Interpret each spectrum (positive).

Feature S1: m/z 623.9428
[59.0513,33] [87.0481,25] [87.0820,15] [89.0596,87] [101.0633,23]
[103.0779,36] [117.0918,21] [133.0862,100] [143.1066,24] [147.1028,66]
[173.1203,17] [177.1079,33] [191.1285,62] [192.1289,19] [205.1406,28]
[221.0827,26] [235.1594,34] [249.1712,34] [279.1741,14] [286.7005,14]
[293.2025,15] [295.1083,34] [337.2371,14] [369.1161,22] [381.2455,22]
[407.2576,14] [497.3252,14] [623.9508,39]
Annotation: Low-mass fragments fit 89.0596 C4H9O2+, 87.0820 C5H11O+. Commonly read as 89.0596 (polyethylene glycol unit), though other structures fit. No formula scored well. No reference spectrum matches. tR 414 s.

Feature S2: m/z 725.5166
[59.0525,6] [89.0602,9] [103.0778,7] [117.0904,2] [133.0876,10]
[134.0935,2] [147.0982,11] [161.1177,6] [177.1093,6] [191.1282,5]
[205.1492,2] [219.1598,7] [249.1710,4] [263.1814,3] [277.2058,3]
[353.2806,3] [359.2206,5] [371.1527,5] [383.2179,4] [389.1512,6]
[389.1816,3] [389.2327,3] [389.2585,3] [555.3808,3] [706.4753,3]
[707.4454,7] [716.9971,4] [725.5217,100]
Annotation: Low-mass fragments fit 89.0602 C4H9O2+. Commonly read as 89.0602 (polyethylene glycol unit), though other structures fit. No formula scored well. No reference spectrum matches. tR 414 s.

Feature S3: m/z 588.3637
[104.1081,9](C5H14NO+) [184.0737,41](C5H15NO4P+) [552.3421,12] [570.3561,100](C30H53NO7P+ loss of H2O) [588.3710,12](C30H55NO8P+ precursor)
Annotation: Likely formula C30H54NO8P ([M+H]+, ion C30H55NO8P+). Likely class: Glycerophospholipids. tR 415 s.

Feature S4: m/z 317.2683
[55.0572,74] [57.0720,40] [67.0564,61] [69.0716,76](C5H9+) [71.0875,31]
[79.0557,39](C6H7+) [81.0719,100] [83.0868,62](C6H11+) [91.0566,34] [93.0704,31](C7H9+)
[95.0870,88](C7H11+) [97.1019,41](C7H13+) [105.0709,37](C8H9+) [109.1011,74](C8H13+) [119.0855,52](C9H11+)
[121.1007,23](C9H13+) [123.1175,26](C9H15+) [133.1015,57](C10H13+) [135.1175,31](C10H15+) [147.1159,54]
[155.1069,25](C9H15O2+) [161.1322,41](C12H17+) [163.1484,22](C12H19+) [165.1271,21](C11H17O+) [175.1491,27]
[245.2260,73](C18H29+ loss of H8O4) [263.2362,48](C18H31O+ loss of 3 H2O) [281.2495,23](C18H33O2+ loss of 2 H2O)
Annotation: Composition C18H37O4+; not identified further. Likely class: Fatty Acyls. tR 416 s.

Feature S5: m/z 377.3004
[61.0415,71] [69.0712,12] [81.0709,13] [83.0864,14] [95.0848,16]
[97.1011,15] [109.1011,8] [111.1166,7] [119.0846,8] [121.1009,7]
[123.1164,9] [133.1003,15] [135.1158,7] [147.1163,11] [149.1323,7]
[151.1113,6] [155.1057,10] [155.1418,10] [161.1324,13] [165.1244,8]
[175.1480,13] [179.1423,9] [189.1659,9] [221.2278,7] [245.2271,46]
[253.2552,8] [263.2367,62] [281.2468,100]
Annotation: Low-mass fragments fit 111.1166 C8H15+, 97.1011 C7H13+, 83.0864 C6H11+, 81.0709 C6H9+, 69.0712 C5H9+. No formula scored well. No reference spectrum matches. tR 417 s.

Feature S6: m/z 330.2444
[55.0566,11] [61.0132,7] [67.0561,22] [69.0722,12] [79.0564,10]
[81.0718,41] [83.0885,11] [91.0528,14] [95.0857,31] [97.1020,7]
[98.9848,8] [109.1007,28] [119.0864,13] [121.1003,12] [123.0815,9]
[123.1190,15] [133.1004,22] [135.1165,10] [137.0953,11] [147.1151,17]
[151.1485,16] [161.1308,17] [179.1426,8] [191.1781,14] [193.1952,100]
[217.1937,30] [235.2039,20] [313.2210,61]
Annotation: Neutral losses: NH3 to 313.2210. Low-mass fragments fit 119.0864 C9H11+, 97.1020 C7H13+, 95.0857 C7H11+. No formula scored well. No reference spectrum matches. tR 418 s.

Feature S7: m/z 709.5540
[133.0871,4] [147.1129,4] [155.1418,3] [161.1317,3] [175.1488,5](C13H19+)
[177.1153,3] [245.2255,13](C18H29+) [263.2368,20](C18H31O+) [281.2470,77](C18H33O2+) [299.2588,16](C18H35O3+)
[317.2701,16](C18H37O4+) [321.2670,3] [339.2687,17](C24H35O+) [355.2165,4] [357.2797,100](C24H37O2+)
[367.2227,3] [375.2909,5](C24H39O3+) [393.1680,5] [709.5502,6]
Annotation: Ion formula probably C42H77O8+. tR 418 s.

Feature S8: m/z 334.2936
[55.0572,26] [57.0729,16] [67.0565,23] [69.0727,39] [71.0877,16]
[81.0719,42] [83.0871,33](C6H11+) [95.0871,44](C7H11+) [97.1025,33](C7H13+) [107.0868,15](C8H11+)
[109.1022,30](C8H13+) [111.1174,16](C8H15+) [119.0863,21](C9H11+) [121.1014,20](C9H13+) [123.1183,18](C9H15+)
[133.1021,29](C10H13+) [147.1175,29](C11H15+) [149.1337,14](C11H17+) [155.1078,17](C9H15O2+) [155.1430,15](C10H19O+)
[161.1335,25](C12H17+) [165.1274,15](C11H17O+) [175.1493,18](C13H19+) [179.1433,17](C12H19O+) [189.1636,15]
[245.2276,80](C18H29+ loss of H11NO4) [263.2381,76](C18H31O+ loss of H9NO3) [281.2486,100](C18H33O2+ loss of 2 H2O + NH3)
Annotation: Likely 9,10-Dihydroxystearic acid, CCCCCCCCC(O)C(O)CCCCCCCC(=O)O or a close isomer (C18H36O4, [M+NH4]+). Likely class: Fatty Acyls. tR 419 s.
Chance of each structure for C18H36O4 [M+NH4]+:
9,10-Dihydroxystearic acid, CCCCCCCCC(O)C(O)CCCCCCCC(=O)O 34%
9,18-dihydroxyoctadecanoic acid, O=C(O)CCCCCCCC(O)CCCCCCCCCO 8%
8,10-dihydroxyoctadecanoic acid, CCCCCCCCC(O)CC(O)CCCCCCC(=O)O 4%
6,7-dihydroxyoctadecanoic acid, CCCCCCCCCCCC(O)C(O)CCCCC(=O)O 3%
10,18-dihydroxyoctadecanoic acid, O=C(O)CCCCCCCCC(O)CCCCCCCCO 3%
something else 48%

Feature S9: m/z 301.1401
[79.0544,18](C6H7+) [81.0710,14](C6H9+) [91.0554,38](C7H7+) [93.0715,14](C7H9+) [105.0706,24](C8H9+)
[107.0859,14](C8H11+) [115.0562,25] [117.0701,57](C9H9+) [119.0856,25](C9H11+) [128.0628,20]
[129.0699,37](C10H9+) [131.0862,55](C10H11+) [133.0997,20] [141.0699,16](C11H9+) [143.0858,26](C11H11+)
[145.1016,31](C11H13+) [155.0851,17] [157.1000,20] [159.1163,24] [161.1349,15]
[169.1004,17] [171.1167,22] [173.1342,19](C13H17+) [181.1039,15] [185.1312,16]
[195.1168,21] [283.2048,15] [301.1417,100](C16H22NaO4+ precursor)
Annotation: Likely formula C16H22O4 ([M+Na]+, ion C16H22NaO4+). tR 420 s.

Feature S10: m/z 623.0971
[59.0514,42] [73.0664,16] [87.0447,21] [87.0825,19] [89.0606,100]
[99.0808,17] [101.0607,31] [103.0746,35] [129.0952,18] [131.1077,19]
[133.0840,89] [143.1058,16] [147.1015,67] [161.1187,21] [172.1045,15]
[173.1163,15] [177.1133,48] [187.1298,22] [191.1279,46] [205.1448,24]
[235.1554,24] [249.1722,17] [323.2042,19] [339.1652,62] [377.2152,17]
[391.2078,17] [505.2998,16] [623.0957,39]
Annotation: Low-mass fragments fit 89.0606 C4H9O2+, 87.0447 C4H7O2+, 73.0664 C4H9O+. Commonly read as 89.0606 (polyethylene glycol unit), though other structures fit. No formula scored well. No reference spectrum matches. tR 421 s.

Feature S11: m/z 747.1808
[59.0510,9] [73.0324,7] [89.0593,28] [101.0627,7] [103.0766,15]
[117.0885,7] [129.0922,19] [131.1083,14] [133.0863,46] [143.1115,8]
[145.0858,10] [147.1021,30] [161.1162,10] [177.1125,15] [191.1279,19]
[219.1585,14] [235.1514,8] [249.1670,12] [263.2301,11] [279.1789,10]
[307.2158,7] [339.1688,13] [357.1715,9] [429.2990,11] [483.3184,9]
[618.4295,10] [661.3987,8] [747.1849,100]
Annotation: Low-mass fragments fit 131.1083 C7H15O2+, 89.0593 C4H9O2+. Commonly read as 89.0593 (polyethylene glycol unit), though other structures fit. No formula scored well. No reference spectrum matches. tR 423 s.

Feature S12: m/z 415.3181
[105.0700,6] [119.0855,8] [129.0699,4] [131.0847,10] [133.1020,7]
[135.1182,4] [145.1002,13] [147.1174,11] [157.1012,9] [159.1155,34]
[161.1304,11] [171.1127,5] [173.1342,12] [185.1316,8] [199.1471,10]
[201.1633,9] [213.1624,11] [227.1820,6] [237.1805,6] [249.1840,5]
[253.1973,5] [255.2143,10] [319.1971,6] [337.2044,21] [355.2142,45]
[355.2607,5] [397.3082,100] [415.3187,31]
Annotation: Composition C27H43O3+; not identified further. A better scan would help confirm this. tR 426 s.

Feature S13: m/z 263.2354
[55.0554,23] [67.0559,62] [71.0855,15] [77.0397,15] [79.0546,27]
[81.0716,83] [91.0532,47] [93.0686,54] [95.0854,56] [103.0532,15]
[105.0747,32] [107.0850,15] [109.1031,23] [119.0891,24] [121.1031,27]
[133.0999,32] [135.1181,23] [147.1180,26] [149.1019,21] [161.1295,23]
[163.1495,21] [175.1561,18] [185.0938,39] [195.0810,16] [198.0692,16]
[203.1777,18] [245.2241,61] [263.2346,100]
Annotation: Low-mass fragments fit 79.0546 C6H7+, 71.0855 C5H11+, 55.0554 C4H7+. No formula scored well. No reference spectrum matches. tR 427 s.

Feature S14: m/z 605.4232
[57.0360,20] [59.0521,35] [87.0841,19] [89.0610,82](C4H9O2+) [101.0611,19](C5H9O2+)
[103.0749,24](C5H11O2+) [117.0894,21] [131.0715,38](C6H11O3+) [133.0856,100](C6H13O3+) [143.1025,21]
[145.1144,17] [147.1014,64](C7H15O3+) [173.1189,19](C9H17O3+) [175.1428,20] [177.1135,53](C8H17O4+)
[191.1286,77](C9H19O4+) [205.1408,42] [221.1396,21](C10H21O5+) [235.1543,32](C11H23O5+) [245.1732,18]
[249.1701,45](C12H25O5+) [263.1804,18] [339.2303,17] [339.2481,18] [554.3710,18]
[557.3080,18] [602.4069,28] [605.4142,28]
Annotation: [M+Na]+ of C30H62O10; a weak lead is Polidocanol, CCCCCCCCCCCCOCCOCCOCCOCCOCCOCCOCCOCCOCCO or something close to it. tR 427 s.
Chance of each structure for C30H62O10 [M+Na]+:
Polidocanol, CCCCCCCCCCCCOCCOCCOCCOCCOCCOCCOCCOCCOCCO 58%
something else 42%

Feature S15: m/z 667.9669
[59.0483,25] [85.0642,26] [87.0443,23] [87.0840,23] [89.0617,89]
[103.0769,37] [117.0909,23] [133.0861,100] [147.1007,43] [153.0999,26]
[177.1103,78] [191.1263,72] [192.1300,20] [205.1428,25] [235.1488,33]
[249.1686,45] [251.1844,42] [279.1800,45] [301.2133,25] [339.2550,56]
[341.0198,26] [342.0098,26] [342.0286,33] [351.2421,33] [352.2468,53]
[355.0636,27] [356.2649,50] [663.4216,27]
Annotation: Low-mass fragments fit 103.0769 C5H11O2+, 87.0443 C4H7O2+, 59.0483 C3H7O+. No formula scored well. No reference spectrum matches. tR 427 s.

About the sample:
Organism: Homo sapiens
MS platform: Q-Tof Premier
Study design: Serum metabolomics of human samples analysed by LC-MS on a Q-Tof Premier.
Material: serum
Method: Q-Tof Premier
Project: serum metabolomics
Accession: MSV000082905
